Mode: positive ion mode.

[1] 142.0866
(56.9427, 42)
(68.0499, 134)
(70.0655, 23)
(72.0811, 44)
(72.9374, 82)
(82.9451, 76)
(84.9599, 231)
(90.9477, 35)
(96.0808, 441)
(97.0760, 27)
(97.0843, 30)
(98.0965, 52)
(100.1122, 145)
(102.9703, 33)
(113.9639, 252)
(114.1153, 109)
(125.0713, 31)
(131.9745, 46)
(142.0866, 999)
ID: Ion C7H12NO2+, likely [M+H]+ of C7H11NO2; structure open. tR 0.3 min.

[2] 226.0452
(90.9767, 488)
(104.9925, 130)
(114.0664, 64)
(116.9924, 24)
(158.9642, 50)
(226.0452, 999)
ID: Likely inorganic or metal-containing ion. tR 0.4 min.

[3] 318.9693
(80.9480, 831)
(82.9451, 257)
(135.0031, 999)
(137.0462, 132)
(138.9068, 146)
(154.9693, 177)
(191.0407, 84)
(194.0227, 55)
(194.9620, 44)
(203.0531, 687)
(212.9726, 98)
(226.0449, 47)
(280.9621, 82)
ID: Neutral losses: C6H12O6 to 138.9068. tR 0.3 min.

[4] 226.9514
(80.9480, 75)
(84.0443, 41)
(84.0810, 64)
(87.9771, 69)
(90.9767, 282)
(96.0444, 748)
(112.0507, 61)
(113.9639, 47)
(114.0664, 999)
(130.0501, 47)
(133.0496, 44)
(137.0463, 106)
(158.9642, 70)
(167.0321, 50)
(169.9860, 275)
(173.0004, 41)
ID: Likely salt cluster ion: C3H3O6Na4+. This scan alone may not settle the call. tR 0.3 min.

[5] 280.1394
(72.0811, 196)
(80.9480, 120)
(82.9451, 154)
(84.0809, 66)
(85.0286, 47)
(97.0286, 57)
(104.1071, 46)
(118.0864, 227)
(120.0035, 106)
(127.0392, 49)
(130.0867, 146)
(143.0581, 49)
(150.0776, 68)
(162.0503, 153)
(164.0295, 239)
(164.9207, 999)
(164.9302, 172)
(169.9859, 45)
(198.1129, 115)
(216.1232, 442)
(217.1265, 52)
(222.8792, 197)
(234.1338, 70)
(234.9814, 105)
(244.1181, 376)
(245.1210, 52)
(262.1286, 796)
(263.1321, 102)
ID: Ion C11H22NO7+, likely [M+H]+ of C11H21NO7; structure open. Much of the strong signal is not assigned to this ion. tR 0.3 min.

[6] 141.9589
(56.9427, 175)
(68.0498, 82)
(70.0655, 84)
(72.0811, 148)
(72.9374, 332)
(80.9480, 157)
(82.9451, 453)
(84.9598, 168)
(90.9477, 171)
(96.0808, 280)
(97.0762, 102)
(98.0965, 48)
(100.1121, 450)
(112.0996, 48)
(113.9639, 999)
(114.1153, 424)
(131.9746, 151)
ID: Likely inorganic or metal-containing ion. tR 0.4 min.

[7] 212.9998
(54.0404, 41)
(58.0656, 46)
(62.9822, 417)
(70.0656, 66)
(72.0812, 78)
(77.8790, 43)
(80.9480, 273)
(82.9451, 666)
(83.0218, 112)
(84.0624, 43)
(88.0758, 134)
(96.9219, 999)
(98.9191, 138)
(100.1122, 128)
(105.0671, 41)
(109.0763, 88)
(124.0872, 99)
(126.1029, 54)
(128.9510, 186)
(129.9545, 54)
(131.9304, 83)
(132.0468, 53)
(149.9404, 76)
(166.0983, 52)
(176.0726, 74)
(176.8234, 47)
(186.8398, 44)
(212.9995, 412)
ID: Likely inorganic or metal-containing ion. tR 0.3 min.

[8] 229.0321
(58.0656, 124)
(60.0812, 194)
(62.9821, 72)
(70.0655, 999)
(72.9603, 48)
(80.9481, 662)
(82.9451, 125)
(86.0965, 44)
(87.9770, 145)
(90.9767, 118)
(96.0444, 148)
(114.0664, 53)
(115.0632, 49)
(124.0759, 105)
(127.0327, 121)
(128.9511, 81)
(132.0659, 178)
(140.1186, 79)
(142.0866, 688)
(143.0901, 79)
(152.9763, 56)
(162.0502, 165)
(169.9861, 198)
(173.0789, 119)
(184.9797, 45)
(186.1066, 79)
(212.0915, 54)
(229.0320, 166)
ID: No annotation. tR 0.4 min.

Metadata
Sample origin: Homo sapiens
Mass spectrometer: Q Exactive
Material: serum
Project: U19 T1000 Serum Untargeted Metabolomics
